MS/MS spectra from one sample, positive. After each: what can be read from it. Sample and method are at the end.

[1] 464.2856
384.348:26, 337.980:25, 88.112:49 (C5H14N+), 74.096:100 (C4H12N+)
Assignment: Ion formula probably C22H42NO9+. Another ion of the same compound would help confirm this. Estimated probability 0.65. The spectrum may be mixed. Elutes at 17.8 min. Energy setting: 30.

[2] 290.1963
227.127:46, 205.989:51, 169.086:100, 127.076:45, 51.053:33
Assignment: Ion formula probably C14H28NO5+. A better scan would help confirm this. Some main peaks are unassigned, so the spectrum may be mixed. The spectrum may be mixed. Elutes at 17.8 min. Energy setting: 30.

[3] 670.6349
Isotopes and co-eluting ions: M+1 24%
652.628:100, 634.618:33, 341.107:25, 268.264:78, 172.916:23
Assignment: Ion formula probably C41H84NO5+. Elutes at 17.8 min. Energy setting: 30.

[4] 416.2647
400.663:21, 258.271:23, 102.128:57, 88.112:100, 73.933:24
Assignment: Fragments with one fitting formula: 102.128 C6H16N+, 88.112 C5H14N+. Formula: undetermined. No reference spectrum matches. The spectrum may be mixed. Elutes at 17.8 min. Energy setting: 30.

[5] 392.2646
168.038:5, 167.034:13 (C8H7O4+), 150.027:47, 149.023:100 (C8H5O3+), 88.112:16 (C5H14N+), 71.085:16 (C5H11+), 57.070:10 (C4H9+)
Assignment: Ion formula probably C19H38NO7+. Another ion of the same compound would help confirm this. Estimated probability 0.55. The spectrum may be mixed. Elutes at 17.7 min. Energy setting: 30.

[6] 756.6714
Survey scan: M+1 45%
312.704:26, 173.081:42 (C8H13O4+), 118.122:28, 113.060:100 (C6H9O2+), 95.022:23
Assignment: Ion formula probably C45H90NO7+. A better scan would help confirm this. Estimated probability 0.69. Elutes at 17.8 min. Energy setting: 30.

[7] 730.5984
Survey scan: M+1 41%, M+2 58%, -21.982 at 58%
411.350:27 (C28H45NO+•), 409.330:60 (C25H45O4+), 339.291:100 (C24H37N+•), 203.177:29, 159.103:32, 133.101:34 (C10H13+), 119.086:26 (C9H11+), 109.101:23 (C8H13+), 95.086:36 (C7H11+), 91.054:30 (C7H7+), 81.070:23 (C6H9+)
Assignment: Ion formula probably C45H80NO6+. Estimated probability 0.62. Elutes at 17.8 min. Energy setting: 30.

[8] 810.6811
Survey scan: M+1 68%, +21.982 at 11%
669.577:5, 648.629:4 (C42H82NO3+), 632.635:9 (C42H82NO2+), 630.619:24 (C42H80NO2+), 268.264:7 (C17H34NO+), 250.253:100 (C17H32N+), 238.253:17 (C16H32N+), 164.009:6
Assignment: Tentatively the lipid HexCer 42:2;O2 (C48H91NO8, [M+H]+). Estimated probability 0.54. Elutes at 17.7 min. Energy setting: 30.

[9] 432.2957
159.065:22 (C7H11O4+), 153.061:18, 119.085:20 (C9H11+), 102.128:23 (C6H16N+), 88.112:100 (C5H14N+), 59.061:31, 54.911:18
Assignment: Ion formula probably C22H42NO7+. Estimated probability 0.72. The spectrum may be mixed. Elutes at 17.7 min. Energy setting: 30.
Structure candidates for C22H38O7 [M+NH4]+, most likely first: Ascorbyl palmitate, CCCCCCCCCCCCCCCC(=O)OCC(O)C1OC(=O)C(O)=C1O: 14%; something else: 86%

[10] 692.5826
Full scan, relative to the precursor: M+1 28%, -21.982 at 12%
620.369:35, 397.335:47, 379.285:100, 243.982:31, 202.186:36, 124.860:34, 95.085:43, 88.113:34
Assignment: Composition C42H78NO6+; not identified further. A better scan would help confirm this. Some main peaks are unassigned, so the spectrum may be mixed. Elutes at 17.8 min. Energy setting: 30.

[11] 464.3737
225.849:23, 220.191:27 (C11H26NO3+), 102.128:26 (C6H16N+), 88.112:69 (C5H14N+), 74.096:100 (C4H12N+)
Assignment: Ion formula probably C28H50NO4+. Estimated probability 0.59. The spectrum may be mixed. Elutes at 17.8 min. Energy setting: 30.

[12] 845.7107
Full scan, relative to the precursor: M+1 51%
184.073:100 (C5H15NO4P+)
Assignment: Ion formula probably C48H98N2O7P+. Estimated probability 0.71. Elutes at 17.7 min. Energy setting: 30.

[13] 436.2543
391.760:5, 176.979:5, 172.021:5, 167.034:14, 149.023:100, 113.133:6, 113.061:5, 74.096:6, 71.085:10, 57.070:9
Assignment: Fragments with one fitting formula: 113.133 C8H17+, 74.096 C4H12N+, 71.085 C5H11+, 57.070 C4H9+. Formula: undetermined. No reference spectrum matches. The spectrum may be mixed. Elutes at 17.8 min. Energy setting: 30.

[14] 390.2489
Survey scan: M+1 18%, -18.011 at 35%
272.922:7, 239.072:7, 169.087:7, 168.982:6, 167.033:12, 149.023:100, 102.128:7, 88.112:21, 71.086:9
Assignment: Fragments with one fitting formula: 102.128 C6H16N+, 88.112 C5H14N+, 71.086 C5H11+. Formula: undetermined. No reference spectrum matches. Elutes at 17.8 min. Energy setting: 30.

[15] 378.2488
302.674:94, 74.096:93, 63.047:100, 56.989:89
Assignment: Ion formula probably C18H36NO7+. A better scan would help confirm this. Some main peaks are unassigned, so the spectrum may be mixed. The spectrum may be mixed. Elutes at 17.8 min. Energy setting: 30.

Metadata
Sample origin: Caenorhabditis elegans
Instrument: Thermo Orbitrap ID-X Tribrid
Material: whole worms (day 1 adults)
Method: positive mode lipidomics, C18
Time: day 1 adult
Genotype: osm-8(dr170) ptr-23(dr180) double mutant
Medium: NGM plates with OP50, 51 mM NaCl
Sample: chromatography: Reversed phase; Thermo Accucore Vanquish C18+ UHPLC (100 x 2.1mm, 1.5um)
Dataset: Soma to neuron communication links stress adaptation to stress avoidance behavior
